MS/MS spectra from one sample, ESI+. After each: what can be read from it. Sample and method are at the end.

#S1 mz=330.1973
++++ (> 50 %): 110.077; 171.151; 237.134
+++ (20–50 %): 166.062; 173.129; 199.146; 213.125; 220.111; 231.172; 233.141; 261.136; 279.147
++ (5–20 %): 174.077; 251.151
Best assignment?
Fragments with one fitting formula: 171.151 C9H19N2O+. tR 2.7 min.

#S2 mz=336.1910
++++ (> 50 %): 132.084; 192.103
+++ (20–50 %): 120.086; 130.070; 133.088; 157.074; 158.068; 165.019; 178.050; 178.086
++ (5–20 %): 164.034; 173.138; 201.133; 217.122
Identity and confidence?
Tentative composition C17H26N3O4+. tR 2.8 min.

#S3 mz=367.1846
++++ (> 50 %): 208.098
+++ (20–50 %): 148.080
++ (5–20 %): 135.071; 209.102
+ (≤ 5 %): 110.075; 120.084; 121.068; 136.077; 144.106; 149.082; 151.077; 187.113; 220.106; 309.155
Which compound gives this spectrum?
Ion C18H27N2O6+, likely [M+H]+ of C18H26N2O6; structure open. Class: Carboxylic acids and derivatives. tR 3.0 min.

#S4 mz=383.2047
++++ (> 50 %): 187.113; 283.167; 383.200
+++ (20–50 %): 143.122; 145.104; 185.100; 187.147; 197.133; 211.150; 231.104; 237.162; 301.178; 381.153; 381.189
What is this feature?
Unassigned. tR 3.0 min.

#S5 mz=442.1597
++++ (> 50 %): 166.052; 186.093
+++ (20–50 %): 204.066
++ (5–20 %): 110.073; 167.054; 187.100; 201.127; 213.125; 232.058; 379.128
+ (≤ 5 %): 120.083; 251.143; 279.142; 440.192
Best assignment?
Tentative formulas, best first: C22H24N3O7+ (89% of fragment height). tR 3.0 min.

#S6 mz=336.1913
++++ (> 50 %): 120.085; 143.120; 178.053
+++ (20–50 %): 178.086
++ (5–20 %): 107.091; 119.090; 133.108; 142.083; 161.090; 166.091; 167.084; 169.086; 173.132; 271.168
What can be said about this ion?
Tentative composition C17H26N3O4+. A better scan would help confirm this. Much of the strong signal is not assigned to this ion. tR 3.2 min.

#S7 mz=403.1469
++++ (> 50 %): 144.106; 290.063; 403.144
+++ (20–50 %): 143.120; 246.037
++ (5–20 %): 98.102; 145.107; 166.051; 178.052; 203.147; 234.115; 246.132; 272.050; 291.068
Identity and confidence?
No confident match or formula. tR 3.2 min.

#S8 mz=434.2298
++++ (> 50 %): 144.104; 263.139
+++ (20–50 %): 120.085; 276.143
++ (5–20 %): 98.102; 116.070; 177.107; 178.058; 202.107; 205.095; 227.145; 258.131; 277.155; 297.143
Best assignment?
Fragments with one fitting formula: 116.070 C5H10NO2+. tR 3.3 min.

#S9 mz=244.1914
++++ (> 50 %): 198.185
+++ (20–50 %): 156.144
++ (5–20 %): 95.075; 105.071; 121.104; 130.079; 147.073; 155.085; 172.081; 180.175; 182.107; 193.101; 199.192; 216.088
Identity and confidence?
Tentative composition C13H26NO3+. A better scan would help confirm this. tR 3.4 min.

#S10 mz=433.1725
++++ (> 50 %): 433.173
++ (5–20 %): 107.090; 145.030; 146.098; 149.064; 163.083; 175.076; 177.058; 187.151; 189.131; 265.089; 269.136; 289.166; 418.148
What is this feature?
Composition C23H26N2NaO5+; not identified further. This ion alone may not settle the call. tR 3.6 min.

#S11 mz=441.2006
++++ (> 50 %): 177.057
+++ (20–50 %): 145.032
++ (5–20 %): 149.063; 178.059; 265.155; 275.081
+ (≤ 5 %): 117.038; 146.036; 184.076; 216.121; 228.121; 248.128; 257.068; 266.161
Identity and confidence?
Composition C24H29N2O6+; not identified further. A better scan would help confirm this. tR 3.7 min.

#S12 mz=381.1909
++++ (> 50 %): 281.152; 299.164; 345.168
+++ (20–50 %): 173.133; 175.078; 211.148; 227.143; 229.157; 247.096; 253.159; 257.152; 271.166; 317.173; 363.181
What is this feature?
Tentative composition C20H29O7+. A better scan would help confirm this. tR 3.8 min.

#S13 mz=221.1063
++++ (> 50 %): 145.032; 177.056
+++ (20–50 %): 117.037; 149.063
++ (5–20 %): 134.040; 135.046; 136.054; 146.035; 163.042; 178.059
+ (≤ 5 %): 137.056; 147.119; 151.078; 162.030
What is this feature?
Likely calcium adduct ion: CaC6H19N3O3+. tR 3.8 min.

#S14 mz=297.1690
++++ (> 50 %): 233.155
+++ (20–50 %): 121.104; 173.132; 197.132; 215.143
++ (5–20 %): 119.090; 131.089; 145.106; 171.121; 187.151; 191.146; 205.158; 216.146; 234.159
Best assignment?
Neutral losses: CH2O2 + H2O to 233.155. Ion C16H25O5+, likely [M+H]+ of C16H24O5; structure open. A better scan would help confirm this. tR 3.8 min.

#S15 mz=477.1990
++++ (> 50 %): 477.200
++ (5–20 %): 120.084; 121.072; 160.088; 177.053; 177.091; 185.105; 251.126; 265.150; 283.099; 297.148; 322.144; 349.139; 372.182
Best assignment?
Ion C25H30N2NaO6+, likely [M+Na]+ of C25H30N2O6; structure open. This ion alone may not settle the call. tR 3.9 min.

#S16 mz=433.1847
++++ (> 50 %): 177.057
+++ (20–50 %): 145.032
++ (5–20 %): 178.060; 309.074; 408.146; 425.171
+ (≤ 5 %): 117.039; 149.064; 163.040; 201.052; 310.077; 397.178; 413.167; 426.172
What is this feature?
Ion C23H29O8+, likely [M+H]+ of C23H28O8; structure open. Much of the strong signal is not assigned to this ion. tR 4.0 min.

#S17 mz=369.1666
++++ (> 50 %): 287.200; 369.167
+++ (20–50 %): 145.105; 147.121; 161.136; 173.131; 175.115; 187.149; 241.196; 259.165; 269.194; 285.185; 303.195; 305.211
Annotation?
Ion C20H26NaO5+, likely [M+Na]+ of C20H26O5; structure open. tR 4.0 min.

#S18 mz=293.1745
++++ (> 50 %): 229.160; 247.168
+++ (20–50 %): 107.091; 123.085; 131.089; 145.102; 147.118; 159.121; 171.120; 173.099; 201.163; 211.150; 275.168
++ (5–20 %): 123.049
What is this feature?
Neutral losses: CH2O2 + H2O to 229.160, C6H10O4 to 147.118. Composition C17H25O4+; not identified further. A better scan would help confirm this. tR 4.1 min.

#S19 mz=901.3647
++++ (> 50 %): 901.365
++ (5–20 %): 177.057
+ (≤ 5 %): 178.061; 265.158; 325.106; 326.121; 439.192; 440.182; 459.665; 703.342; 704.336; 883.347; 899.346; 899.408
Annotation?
Tentative composition C48H54N4NaO12+. This ion alone may not settle the call. tR 4.1 min.

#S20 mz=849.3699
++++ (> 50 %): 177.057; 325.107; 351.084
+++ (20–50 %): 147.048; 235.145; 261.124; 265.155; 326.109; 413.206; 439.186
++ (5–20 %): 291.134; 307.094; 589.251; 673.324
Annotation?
Ion C47H53N4O11+, likely [M+H]+ of C47H52N4O11; structure open. tR 4.3 min.

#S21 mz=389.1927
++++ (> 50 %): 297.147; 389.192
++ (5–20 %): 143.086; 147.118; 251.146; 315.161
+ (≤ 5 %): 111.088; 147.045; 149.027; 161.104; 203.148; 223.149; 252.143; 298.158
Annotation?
Fragments with one fitting formula: 147.118 C11H15+, 143.086 C11H11+. tR 4.3 min.

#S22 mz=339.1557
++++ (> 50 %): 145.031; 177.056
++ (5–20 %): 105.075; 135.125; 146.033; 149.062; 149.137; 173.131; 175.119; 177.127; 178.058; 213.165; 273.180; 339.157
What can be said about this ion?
Ion C19H24NaO4+, likely [M+Na]+ of C19H24O4; structure open. This ion alone may not settle the call. tR 4.4 min.

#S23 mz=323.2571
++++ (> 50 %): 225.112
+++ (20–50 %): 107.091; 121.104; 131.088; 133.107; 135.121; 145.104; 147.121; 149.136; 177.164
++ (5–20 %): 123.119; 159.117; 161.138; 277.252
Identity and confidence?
Composition C20H35O3+; not identified further. Much of the strong signal is not assigned to this ion. tR 4.5 min.

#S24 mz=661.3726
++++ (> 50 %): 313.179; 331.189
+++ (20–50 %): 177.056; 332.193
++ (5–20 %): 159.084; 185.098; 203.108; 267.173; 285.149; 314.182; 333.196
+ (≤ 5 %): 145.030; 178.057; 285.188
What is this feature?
Composition C40H53O8+; not identified further. This ion alone may not settle the call. tR 4.6 min.

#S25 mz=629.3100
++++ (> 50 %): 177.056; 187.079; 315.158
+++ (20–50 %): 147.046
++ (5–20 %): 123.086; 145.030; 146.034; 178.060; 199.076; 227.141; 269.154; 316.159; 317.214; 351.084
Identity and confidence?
Tentative composition C38H45O8+. This ion alone may not settle the call. tR 4.7 min.

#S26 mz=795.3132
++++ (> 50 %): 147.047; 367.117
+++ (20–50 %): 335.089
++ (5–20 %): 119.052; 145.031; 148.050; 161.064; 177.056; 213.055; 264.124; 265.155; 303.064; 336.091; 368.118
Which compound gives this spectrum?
Tentative composition C44H47N2O12+. tR 4.8 min.

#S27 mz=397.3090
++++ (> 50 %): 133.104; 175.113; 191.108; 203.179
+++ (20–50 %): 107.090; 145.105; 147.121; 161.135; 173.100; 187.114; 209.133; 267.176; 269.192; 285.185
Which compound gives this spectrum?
Composition C27H41O2+; not identified further. A better scan would help confirm this. tR 4.9 min.

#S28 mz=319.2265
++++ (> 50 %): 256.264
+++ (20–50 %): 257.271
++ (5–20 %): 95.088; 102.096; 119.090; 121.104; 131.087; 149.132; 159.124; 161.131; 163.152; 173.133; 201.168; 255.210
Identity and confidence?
Ion C20H31O3+, likely [M+H]+ of C20H30O3; structure open. Much of the strong signal is not assigned to this ion. tR 5.0 min.

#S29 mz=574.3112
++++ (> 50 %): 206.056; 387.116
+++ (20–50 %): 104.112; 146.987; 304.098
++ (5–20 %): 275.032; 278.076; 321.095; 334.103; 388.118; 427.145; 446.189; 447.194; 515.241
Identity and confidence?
Neutral losses: C3H9N to 515.241. Tentative composition C26H50NNaO9P+. tR 5.1 min.

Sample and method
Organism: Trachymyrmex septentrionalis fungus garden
Instrument: maXis
Extract: dichloromethane:methanol 2:1
Treatment: untreated (dry)
Time: day 0
Material: fungus garden
Project: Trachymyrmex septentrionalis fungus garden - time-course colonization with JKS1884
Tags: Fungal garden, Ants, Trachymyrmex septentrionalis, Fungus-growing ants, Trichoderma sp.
